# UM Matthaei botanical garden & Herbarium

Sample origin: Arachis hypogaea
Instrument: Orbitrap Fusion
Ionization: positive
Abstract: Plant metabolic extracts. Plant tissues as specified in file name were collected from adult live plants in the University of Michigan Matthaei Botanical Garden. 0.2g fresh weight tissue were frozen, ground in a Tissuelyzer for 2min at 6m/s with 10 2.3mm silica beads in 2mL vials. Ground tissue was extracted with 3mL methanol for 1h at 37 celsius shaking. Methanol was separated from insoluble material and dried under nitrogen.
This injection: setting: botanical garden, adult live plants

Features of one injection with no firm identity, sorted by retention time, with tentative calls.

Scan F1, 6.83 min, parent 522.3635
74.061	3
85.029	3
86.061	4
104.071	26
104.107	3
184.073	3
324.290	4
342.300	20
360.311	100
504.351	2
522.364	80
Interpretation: C26H52NO9+; most likely C26H51NO9 as [M+H]+. No structure assigned. Likely class: Fatty Acyls. (p = 0.71).
Fragment ions: 522.364 C26H52NO9+ (precursor); 360.311 C20H42NO4+; 342.300 C20H40NO3+; 104.071 C4H10NO2+; 86.061 C4H8NO+

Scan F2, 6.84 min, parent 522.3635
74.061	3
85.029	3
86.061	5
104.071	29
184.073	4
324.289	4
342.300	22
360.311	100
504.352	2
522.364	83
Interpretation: C26H52NO9+; most likely C26H51NO9 as [M+H]+. No structure assigned. Likely class: Fatty Acyls. (p = 0.71).
Fragment ions: 522.364 C26H52NO9+ (precursor); 360.311 C20H42NO4+; 342.300 C20H40NO3+; 104.071 C4H10NO2+; 86.061 C4H8NO+

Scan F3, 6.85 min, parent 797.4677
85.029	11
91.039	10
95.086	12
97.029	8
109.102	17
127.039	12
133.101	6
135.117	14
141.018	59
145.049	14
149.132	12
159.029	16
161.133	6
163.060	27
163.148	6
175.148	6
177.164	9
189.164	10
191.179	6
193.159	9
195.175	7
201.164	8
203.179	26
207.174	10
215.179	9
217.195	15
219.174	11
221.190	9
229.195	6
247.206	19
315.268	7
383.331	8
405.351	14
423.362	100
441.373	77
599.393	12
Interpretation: Tentatively Soyasaponin III, CC1(C)CC(O)C2(C)CCC3(C)C(=CCC4C5(C)CCC(OC6OC(C(=O)O)C(O)C(O)C6OC6OC(CO)C(O)C(O)C6O)C(C)(CO)C5CCC43C)C2C1 or a related isomer (C42H68O14, [M+H]+). (p = 0.52).
Fragment ions: 599.393 C36H55O7+; 441.373 C30H49O2+; 423.362 C30H47O+; 405.351 C30H45+; 383.331 C27H43O+; 315.268 C22H35O+; 247.206 C17H27O+; 229.195 C17H25+; 221.190 C15H25O+; 219.174 C15H23O+; 217.195 C16H25+; 215.179 C16H23+; 207.174 C14H23O+; 203.179 C15H23+; 201.164 C15H21+; 195.175 C13H23O+; 193.159 C13H21O+; 191.179 C14H23+; 177.164 C13H21+; 175.148 C13H19+; 163.148 C12H19+; 163.060 C6H11O5+; 161.133 C12H17+; 159.029 C6H7O5+; 149.132 C11H17+; 145.049 C6H9O4+; 141.018 C6H5O4+; 135.117 C10H15+; 133.101 C10H13+; 127.039 C6H7O3+; 109.102 C8H13+; 97.029 C5H5O2+; 95.086 C7H11+; 91.039 C3H7O3+; 85.029 C4H5O2+
Possible structures for C42H68O14 [M+H]+ (probability): Soyasaponin III, CC1(C)CC(O)C2(C)CCC3(C)C(=CCC4C5(C)CCC(OC6OC(C(=O)O)C(O)C(O)C6OC6OC(CO)C(O)C(O)C6O)C(C)(CO)C5CCC43C)C2C1 (29%); other (71%)

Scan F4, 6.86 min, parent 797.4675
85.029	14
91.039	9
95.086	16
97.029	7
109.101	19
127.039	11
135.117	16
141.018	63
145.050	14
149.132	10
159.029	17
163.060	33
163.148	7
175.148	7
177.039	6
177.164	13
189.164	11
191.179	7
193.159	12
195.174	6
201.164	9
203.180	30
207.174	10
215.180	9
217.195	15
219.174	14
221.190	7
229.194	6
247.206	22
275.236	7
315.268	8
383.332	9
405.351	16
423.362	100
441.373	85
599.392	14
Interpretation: Tentatively Soyasaponin III, CC1(C)CC(O)C2(C)CCC3(C)C(=CCC4C5(C)CCC(OC6OC(C(=O)O)C(O)C(O)C6OC6OC(CO)C(O)C(O)C6O)C(C)(CO)C5CCC43C)C2C1 or a related isomer (C42H68O14, [M+H]+). (p = 0.52).
Fragment ions: 599.392 C36H55O7+; 441.373 C30H49O2+; 423.362 C30H47O+; 405.351 C30H45+; 383.332 C27H43O+; 315.268 C22H35O+; 275.236 C19H31O+; 247.206 C17H27O+; 229.194 C17H25+; 221.190 C15H25O+; 219.174 C15H23O+; 217.195 C16H25+; 215.180 C16H23+; 207.174 C14H23O+; 203.180 C15H23+; 201.164 C15H21+; 195.174 C13H23O+; 193.159 C13H21O+; 191.179 C14H23+; 177.164 C13H21+; 177.039 C6H9O6+; 175.148 C13H19+; 163.148 C12H19+; 163.060 C6H11O5+; 159.029 C6H7O5+; 149.132 C11H17+; 145.050 C6H9O4+; 141.018 C6H5O4+; 135.117 C10H15+; 127.039 C6H7O3+; 109.101 C8H13+; 97.029 C5H5O2+; 95.086 C7H11+; 91.039 C3H7O3+; 85.029 C4H5O2+
Possible structures for C42H68O14 [M+H]+ (probability): Soyasaponin III, CC1(C)CC(O)C2(C)CCC3(C)C(=CCC4C5(C)CCC(OC6OC(C(=O)O)C(O)C(O)C6OC6OC(CO)C(O)C(O)C6O)C(C)(CO)C5CCC43C)C2C1 (29%); other (71%)

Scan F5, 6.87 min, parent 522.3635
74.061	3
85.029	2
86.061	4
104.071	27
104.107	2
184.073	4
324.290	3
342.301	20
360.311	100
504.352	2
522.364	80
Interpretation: C26H52NO9+; most likely C26H51NO9 as [M+H]+. No structure assigned. Likely class: Fatty Acyls. (p = 0.71).
Fragment ions: 522.364 C26H52NO9+ (precursor); 360.311 C20H42NO4+; 342.301 C20H40NO3+; 104.071 C4H10NO2+; 86.061 C4H8NO+

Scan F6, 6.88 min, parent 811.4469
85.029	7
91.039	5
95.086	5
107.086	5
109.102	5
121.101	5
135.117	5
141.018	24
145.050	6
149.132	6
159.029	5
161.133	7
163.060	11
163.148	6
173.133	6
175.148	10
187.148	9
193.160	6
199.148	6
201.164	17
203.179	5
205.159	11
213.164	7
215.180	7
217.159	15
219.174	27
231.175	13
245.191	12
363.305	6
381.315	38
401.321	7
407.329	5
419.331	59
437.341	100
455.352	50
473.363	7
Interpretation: C42H67O15+; most likely C42H66O15 as [M+H]+. No structure assigned. (p = 0.78).
Fragment ions: 473.363 C30H49O4+; 455.352 C30H47O3+; 437.341 C30H45O2+; 419.331 C30H43O+; 401.321 C30H41+; 381.315 C27H41O+; 363.305 C27H39+; 245.191 C17H25O+; 231.175 C16H23O+; 219.174 C15H23O+; 217.159 C15H21O+; 215.180 C16H23+; 213.164 C16H21+; 205.159 C14H21O+; 203.179 C15H23+; 201.164 C15H21+; 199.148 C15H19+; 193.160 C13H21O+; 187.148 C14H19+; 175.148 C13H19+; 173.133 C13H17+; 163.148 C12H19+; 163.060 C6H11O5+; 161.133 C12H17+; 159.029 C6H7O5+; 149.132 C11H17+; 145.050 C6H9O4+; 141.018 C6H5O4+; 135.117 C10H15+; 121.101 C9H13+; 109.102 C8H13+; 107.086 C8H11+; 95.086 C7H11+; 91.039 C3H7O3+; 85.029 C4H5O2+

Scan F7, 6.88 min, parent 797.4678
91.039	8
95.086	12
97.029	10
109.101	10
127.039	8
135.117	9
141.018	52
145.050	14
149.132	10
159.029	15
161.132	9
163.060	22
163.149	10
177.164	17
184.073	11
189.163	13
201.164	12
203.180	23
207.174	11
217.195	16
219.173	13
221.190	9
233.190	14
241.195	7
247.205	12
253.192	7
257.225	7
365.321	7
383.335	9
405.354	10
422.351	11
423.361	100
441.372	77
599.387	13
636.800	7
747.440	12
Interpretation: Tentatively Soyasaponin III, CC1(C)CC(O)C2(C)CCC3(C)C(=CCC4C5(C)CCC(OC6OC(C(=O)O)C(O)C(O)C6OC6OC(CO)C(O)C(O)C6O)C(C)(CO)C5CCC43C)C2C1 or a related isomer (C42H68O14, [M+H]+). (p = 0.64).
Fragment ions: 441.372 C30H49O2+; 423.361 C30H47O+; 405.354 C30H45+; 365.321 C27H41+; 241.195 C18H25+; 233.190 C16H25O+; 221.190 C15H25O+; 217.195 C16H25+; 207.174 C14H23O+; 203.180 C15H23+; 201.164 C15H21+; 184.073 C9H12O4+•; 177.164 C13H21+; 163.149 C12H19+; 163.060 C6H11O5+; 161.132 C12H17+; 159.029 C6H7O5+; 149.132 C11H17+; 145.050 C6H9O4+; 141.018 C6H5O4+; 135.117 C10H15+; 127.039 C6H7O3+; 109.101 C8H13+; 97.029 C5H5O2+; 95.086 C7H11+; 91.039 C3H7O3+
Possible structures for C42H68O14 [M+H]+ (probability): Soyasaponin III, CC1(C)CC(O)C2(C)CCC3(C)C(=CCC4C5(C)CCC(OC6OC(C(=O)O)C(O)C(O)C6OC6OC(CO)C(O)C(O)C6O)C(C)(CO)C5CCC43C)C2C1 (64%); CC1(C)CC2C3=CCC4C5(C)CCC(OC6OC(C(=O)O)C(O)C(O)C6OC6OC(CO)C(O)C(O)C6O)C(C)(CO)C5CCC4(C)C3(C)CCC2(C)CC1O (7%); other (29%)

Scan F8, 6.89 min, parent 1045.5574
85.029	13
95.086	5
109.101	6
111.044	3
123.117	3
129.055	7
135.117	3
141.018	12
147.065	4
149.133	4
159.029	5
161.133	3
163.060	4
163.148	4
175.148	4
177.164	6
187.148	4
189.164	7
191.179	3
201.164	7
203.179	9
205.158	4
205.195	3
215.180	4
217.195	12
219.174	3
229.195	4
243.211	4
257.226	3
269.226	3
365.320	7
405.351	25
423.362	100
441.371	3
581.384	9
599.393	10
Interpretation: C52H85O21+; most likely C52H84O21 as [M+H]+. No structure assigned. (p = 0.90).
Fragment ions: 599.393 C36H55O7+; 581.384 C36H53O6+; 423.362 C30H47O+; 405.351 C30H45+; 365.320 C27H41+; 229.195 C17H25+; 217.195 C16H25+; 203.179 C15H23+; 201.164 C15H21+; 177.164 C13H21+; 163.060 C6H11O5+; 159.029 C6H7O5+; 147.065 C6H11O4+; 141.018 C6H5O4+; 129.055 C6H9O3+; 109.101 C8H13+; 95.086 C7H11+; 85.029 C4H5O2+

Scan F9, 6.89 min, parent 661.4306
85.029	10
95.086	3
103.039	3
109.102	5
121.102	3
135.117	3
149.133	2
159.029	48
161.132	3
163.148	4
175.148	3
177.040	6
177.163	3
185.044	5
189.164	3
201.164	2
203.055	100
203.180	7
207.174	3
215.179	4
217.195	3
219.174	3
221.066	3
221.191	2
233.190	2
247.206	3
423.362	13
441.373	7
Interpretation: Tentative composition C38H61O9+. This ion alone may not settle the call. (p = 0.56).
Fragment ions: 441.373 C30H49O2+; 423.362 C30H47O+; 203.180 C15H23+; 203.055 C8H11O6+; 185.044 C8H9O5+; 177.040 C6H9O6+; 159.029 C6H7O5+; 109.102 C8H13+; 85.029 C4H5O2+

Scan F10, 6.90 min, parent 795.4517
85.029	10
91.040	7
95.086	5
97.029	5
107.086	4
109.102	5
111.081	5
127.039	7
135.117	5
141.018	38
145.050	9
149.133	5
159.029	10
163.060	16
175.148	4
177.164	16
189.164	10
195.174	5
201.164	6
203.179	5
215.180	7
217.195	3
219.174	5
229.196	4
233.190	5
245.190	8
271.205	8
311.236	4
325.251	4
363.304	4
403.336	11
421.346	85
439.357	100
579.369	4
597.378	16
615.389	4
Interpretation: C42H67O14+; most likely C42H66O14 as [M+H]+. No structure assigned. (p = 0.83).
Fragment ions: 615.389 C36H55O8+; 597.378 C36H53O7+; 439.357 C30H47O2+; 421.346 C30H45O+; 403.336 C30H43+; 363.304 C27H39+; 271.205 C19H27O+; 245.190 C17H25O+; 233.190 C16H25O+; 219.174 C15H23O+; 215.180 C16H23+; 203.179 C15H23+; 201.164 C15H21+; 195.174 C13H23O+; 177.164 C13H21+; 163.060 C6H11O5+; 159.029 C6H7O5+; 149.133 C11H17+; 145.050 C6H9O4+; 141.018 C6H5O4+; 135.117 C10H15+; 127.039 C6H7O3+; 111.081 C7H11O+; 109.102 C8H13+; 97.029 C5H5O2+; 95.086 C7H11+; 91.040 C3H7O3+; 85.029 C4H5O2+
Possible structures for C42H66O14 [M+H]+ (probability): CC1(C)CC(=O)C2(C)CCC3(C)C(=CCC4C5(C)CCC(OC6OC(C(=O)O)C(O)C(O)C6OC6OC(CO)C(O)C(O)C6O)C(C)(CO)C5CCC43C)C2C1 (11%); other (89%)

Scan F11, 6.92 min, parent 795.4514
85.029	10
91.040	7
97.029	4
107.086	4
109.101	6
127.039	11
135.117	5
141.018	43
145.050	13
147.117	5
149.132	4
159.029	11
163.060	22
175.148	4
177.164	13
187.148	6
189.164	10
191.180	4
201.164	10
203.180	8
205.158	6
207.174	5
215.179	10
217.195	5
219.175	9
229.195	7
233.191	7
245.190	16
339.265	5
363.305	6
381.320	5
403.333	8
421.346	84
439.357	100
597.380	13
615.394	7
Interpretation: C42H67O14+; most likely C42H66O14 as [M+H]+. No structure assigned. (p = 0.83).
Fragment ions: 615.394 C29H59O13+; 597.380 C36H53O7+; 439.357 C30H47O2+; 421.346 C30H45O+; 363.305 C27H39+; 245.190 C17H25O+; 233.191 C16H25O+; 229.195 C17H25+; 219.175 C15H23O+; 217.195 C16H25+; 215.179 C16H23+; 207.174 C14H23O+; 205.158 C14H21O+; 203.180 C15H23+; 201.164 C15H21+; 191.180 C14H23+; 187.148 C14H19+; 177.164 C13H21+; 163.060 C6H11O5+; 159.029 C6H7O5+; 149.132 C11H17+; 147.117 C11H15+; 145.050 C6H9O4+; 141.018 C6H5O4+; 135.117 C10H15+; 127.039 C6H7O3+; 109.101 C8H13+; 107.086 C8H11+; 97.029 C5H5O2+; 91.040 C3H7O3+; 85.029 C4H5O2+
Possible structures for C42H66O14 [M+H]+ (probability): CC1(C)CC(=O)C2(C)CCC3(C)C(=CCC4C5(C)CCC(OC6OC(C(=O)O)C(O)C(O)C6OC6OC(CO)C(O)C(O)C6O)C(C)(CO)C5CCC43C)C2C1 (11%); other (89%)

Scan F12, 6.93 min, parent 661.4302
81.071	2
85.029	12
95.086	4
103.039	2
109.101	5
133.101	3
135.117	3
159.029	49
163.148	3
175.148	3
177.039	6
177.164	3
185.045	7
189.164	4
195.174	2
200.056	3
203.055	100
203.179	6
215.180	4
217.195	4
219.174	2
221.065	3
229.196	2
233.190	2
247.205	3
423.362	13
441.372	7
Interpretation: Ranked ion formulas (unconfirmed): C38H61O9+ 0.71. The first would be C38H60O9 as [M+H]+. Under C38H61O9+: peaks explained: 441.372 C30H49O2+, 423.362 C30H47O+, 215.180 C16H23+, 203.179 C15H23+, 203.055 C8H11O6+, 185.045 C8H9O5+, 177.039 C6H9O6+, 159.029 C6H7O5+, 109.101 C8H13+, 95.086 C7H11+, 85.029 C4H5O2+.

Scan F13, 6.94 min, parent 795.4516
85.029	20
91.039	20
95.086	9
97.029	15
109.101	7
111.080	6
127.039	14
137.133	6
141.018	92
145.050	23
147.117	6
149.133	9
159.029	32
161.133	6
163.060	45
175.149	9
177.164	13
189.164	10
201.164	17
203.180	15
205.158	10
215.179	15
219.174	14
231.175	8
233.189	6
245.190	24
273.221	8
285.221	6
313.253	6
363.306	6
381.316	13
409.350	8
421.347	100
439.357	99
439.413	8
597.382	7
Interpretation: C42H67O14+; most likely C42H66O14 as [M+H]+. No structure assigned. (p = 0.84).
Fragment ions: 597.382 C29H57O12+; 439.357 C30H47O2+; 421.347 C30H45O+; 381.316 C27H41O+; 363.306 C27H39+; 313.253 C22H33O+; 285.221 C20H29O+; 273.221 C19H29O+; 245.190 C17H25O+; 231.175 C16H23O+; 219.174 C15H23O+; 215.179 C16H23+; 205.158 C14H21O+; 203.180 C15H23+; 201.164 C15H21+; 177.164 C13H21+; 175.149 C13H19+; 163.060 C6H11O5+; 161.133 C12H17+; 159.029 C6H7O5+; 149.133 C11H17+; 147.117 C11H15+; 145.050 C6H9O4+; 141.018 C6H5O4+; 137.133 C10H17+; 127.039 C6H7O3+; 111.080 C7H11O+; 109.101 C8H13+; 97.029 C5H5O2+; 95.086 C7H11+; 91.039 C3H7O3+; 85.029 C4H5O2+
Possible structures for C42H66O14 [M+H]+ (probability): CC1(C)CC(=O)C2(C)CCC3(C)C(=CCC4C5(C)CCC(OC6OC(C(=O)O)C(O)C(O)C6OC6OC(CO)C(O)C(O)C6O)C(C)(CO)C5CCC43C)C2C1 (11%); other (89%)

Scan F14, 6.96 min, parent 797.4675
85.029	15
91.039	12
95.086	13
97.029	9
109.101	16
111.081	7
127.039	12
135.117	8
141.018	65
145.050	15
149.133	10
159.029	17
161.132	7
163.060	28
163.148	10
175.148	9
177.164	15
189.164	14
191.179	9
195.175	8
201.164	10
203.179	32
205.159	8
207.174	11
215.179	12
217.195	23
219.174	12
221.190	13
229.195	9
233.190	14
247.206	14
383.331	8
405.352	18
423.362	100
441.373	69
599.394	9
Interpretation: Tentatively Soyasaponin III, CC1(C)CC(O)C2(C)CCC3(C)C(=CCC4C5(C)CCC(OC6OC(C(=O)O)C(O)C(O)C6OC6OC(CO)C(O)C(O)C6O)C(C)(CO)C5CCC43C)C2C1 or a related isomer (C42H68O14, [M+H]+). (p = 0.52).
Fragment ions: 599.394 C36H55O7+; 441.373 C30H49O2+; 423.362 C30H47O+; 405.352 C30H45+; 383.331 C27H43O+; 247.206 C17H27O+; 233.190 C16H25O+; 229.195 C17H25+; 221.190 C15H25O+; 219.174 C15H23O+; 217.195 C16H25+; 215.179 C16H23+; 207.174 C14H23O+; 205.159 C14H21O+; 203.179 C15H23+; 201.164 C15H21+; 195.175 C13H23O+; 191.179 C14H23+; 177.164 C13H21+; 175.148 C13H19+; 163.148 C12H19+; 163.060 C6H11O5+; 161.132 C12H17+; 159.029 C6H7O5+; 149.133 C11H17+; 145.050 C6H9O4+; 141.018 C6H5O4+; 135.117 C10H15+; 127.039 C6H7O3+; 111.081 C7H11O+; 109.101 C8H13+; 97.029 C5H5O2+; 95.086 C7H11+; 91.039 C3H7O3+; 85.029 C4H5O2+
Possible structures for C42H68O14 [M+H]+ (probability): Soyasaponin III, CC1(C)CC(O)C2(C)CCC3(C)C(=CCC4C5(C)CCC(OC6OC(C(=O)O)C(O)C(O)C6OC6OC(CO)C(O)C(O)C6O)C(C)(CO)C5CCC43C)C2C1 (29%); other (71%)

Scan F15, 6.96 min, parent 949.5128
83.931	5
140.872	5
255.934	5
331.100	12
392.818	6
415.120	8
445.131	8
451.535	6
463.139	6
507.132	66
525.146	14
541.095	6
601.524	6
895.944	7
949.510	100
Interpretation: Tentatively CC1OC(OC2C(OC3C(OC4CCC5(C)C(CCC6(C)C5CC=C5C7CC(C)(C)CC(O)C7(C)CCC56C)C4(C)C)OC(C(=O)O)C(O)C3O)OC(CO)C(O)C2O)C(O)C(O)C1O or a related isomer (C48H78O17, [M+Na]+). Likely class: Organooxygen compounds. (p = 0.54).
Fragment ions: 949.510 C48H78NaO17+ (precursor); 525.146 C20H29O16+; 507.132 C18H28NaO15+; 463.139 C26H23O8+; 445.131 C17H26NaO12+; 331.100 C12H20NaO9+
Possible structures for C48H78O17 [M+Na]+ (probability): CC1OC(OC2C(OC3C(OC4CCC5(C)C(CCC6(C)C5CC=C5C7CC(C)(C)CC(O)C7(C)CCC56C)C4(C)C)OC(C(=O)O)C(O)C3O)OC(CO)C(O)C2O)C(O)C(O)C1O (54%); other (46%)
